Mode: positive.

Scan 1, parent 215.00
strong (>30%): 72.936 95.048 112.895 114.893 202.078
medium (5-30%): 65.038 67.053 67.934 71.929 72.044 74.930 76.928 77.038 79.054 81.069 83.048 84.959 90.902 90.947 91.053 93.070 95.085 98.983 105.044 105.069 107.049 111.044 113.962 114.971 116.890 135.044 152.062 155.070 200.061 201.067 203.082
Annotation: Likely inorganic or metal-containing ion. A better scan would help confirm this. RT 0.6 min.

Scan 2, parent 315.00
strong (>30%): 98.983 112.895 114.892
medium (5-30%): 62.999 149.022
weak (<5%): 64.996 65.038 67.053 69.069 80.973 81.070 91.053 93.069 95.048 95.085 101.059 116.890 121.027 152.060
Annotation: Likely inorganic or metal-containing ion. RT 0.6 min.

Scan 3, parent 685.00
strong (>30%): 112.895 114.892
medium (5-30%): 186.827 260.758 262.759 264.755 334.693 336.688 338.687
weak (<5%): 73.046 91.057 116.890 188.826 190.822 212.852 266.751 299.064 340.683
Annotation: Likely inorganic or metal-containing ion. RT 0.6 min.

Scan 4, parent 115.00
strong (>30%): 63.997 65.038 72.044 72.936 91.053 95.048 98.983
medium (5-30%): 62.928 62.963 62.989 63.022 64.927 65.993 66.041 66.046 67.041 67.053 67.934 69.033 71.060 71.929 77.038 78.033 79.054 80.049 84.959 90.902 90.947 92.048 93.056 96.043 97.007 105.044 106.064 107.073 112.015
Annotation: Likely inorganic or metal-containing ion. A better scan would help confirm this. RT 0.6 min.

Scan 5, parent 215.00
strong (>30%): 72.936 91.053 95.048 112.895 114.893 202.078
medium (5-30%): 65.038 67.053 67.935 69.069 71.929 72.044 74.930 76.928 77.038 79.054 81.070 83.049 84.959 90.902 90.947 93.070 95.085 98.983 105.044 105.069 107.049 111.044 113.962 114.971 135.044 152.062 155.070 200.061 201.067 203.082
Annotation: Likely inorganic or metal-containing ion. A better scan would help confirm this. RT 0.6 min.

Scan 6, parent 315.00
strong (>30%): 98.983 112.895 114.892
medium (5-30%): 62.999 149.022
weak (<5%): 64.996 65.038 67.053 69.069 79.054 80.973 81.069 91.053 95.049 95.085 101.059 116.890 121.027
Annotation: Likely inorganic or metal-containing ion. RT 0.6 min.

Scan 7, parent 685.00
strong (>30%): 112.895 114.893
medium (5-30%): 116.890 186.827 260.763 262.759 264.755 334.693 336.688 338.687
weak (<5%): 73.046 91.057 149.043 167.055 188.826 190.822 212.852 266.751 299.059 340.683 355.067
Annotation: Likely inorganic or metal-containing ion. RT 0.6 min.

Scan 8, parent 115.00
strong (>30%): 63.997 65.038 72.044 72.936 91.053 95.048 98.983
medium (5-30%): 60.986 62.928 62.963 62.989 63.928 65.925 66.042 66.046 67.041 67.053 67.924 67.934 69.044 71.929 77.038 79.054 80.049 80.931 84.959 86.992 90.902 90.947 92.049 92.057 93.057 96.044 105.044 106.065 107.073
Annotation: Likely inorganic or metal-containing ion. A better scan would help confirm this. RT 0.6 min.

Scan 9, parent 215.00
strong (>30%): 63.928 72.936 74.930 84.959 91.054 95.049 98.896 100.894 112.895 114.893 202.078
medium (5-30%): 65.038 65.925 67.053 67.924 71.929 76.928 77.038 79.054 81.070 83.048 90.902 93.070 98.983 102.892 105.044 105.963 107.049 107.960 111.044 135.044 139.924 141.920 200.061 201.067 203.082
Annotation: Likely inorganic or metal-containing ion. RT 0.6 min.

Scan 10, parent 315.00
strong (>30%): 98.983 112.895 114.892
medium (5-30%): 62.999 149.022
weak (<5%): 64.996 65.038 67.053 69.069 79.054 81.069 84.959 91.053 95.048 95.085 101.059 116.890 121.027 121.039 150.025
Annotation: Likely inorganic or metal-containing ion. RT 0.6 min.

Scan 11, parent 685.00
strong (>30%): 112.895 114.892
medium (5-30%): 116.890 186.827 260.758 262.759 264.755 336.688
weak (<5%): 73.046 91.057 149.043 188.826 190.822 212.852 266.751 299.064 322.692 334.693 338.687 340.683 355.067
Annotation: Likely inorganic or metal-containing ion. RT 0.6 min.

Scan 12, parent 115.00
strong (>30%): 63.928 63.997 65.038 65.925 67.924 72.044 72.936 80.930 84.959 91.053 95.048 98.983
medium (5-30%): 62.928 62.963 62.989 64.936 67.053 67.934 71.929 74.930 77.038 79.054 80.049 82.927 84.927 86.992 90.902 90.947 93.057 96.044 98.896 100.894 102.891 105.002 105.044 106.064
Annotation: Likely inorganic or metal-containing ion. RT 0.6 min.

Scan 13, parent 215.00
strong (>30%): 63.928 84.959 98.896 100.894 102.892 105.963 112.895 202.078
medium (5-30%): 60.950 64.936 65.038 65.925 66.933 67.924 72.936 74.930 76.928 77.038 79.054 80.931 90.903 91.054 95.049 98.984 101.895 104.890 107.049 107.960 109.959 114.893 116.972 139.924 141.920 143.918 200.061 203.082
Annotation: Likely inorganic or metal-containing ion. RT 0.6 min.

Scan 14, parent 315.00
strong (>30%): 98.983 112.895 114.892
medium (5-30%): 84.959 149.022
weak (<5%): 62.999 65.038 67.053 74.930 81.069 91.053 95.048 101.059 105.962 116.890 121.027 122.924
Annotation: Likely inorganic or metal-containing ion. RT 0.6 min.

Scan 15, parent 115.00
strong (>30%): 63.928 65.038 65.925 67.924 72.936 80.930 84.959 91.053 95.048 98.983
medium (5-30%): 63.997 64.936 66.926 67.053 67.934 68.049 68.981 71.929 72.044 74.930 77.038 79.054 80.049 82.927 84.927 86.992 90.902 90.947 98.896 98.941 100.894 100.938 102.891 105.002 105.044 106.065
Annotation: Likely inorganic or metal-containing ion. RT 0.6 min.

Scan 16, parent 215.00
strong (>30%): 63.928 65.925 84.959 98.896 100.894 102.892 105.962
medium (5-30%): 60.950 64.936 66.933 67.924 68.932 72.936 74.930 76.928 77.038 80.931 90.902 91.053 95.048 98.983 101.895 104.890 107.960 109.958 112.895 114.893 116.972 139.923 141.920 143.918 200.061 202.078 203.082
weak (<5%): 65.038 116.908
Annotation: Likely inorganic or metal-containing ion. RT 0.6 min.

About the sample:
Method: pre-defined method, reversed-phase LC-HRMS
Run type: blank
Tags: Network
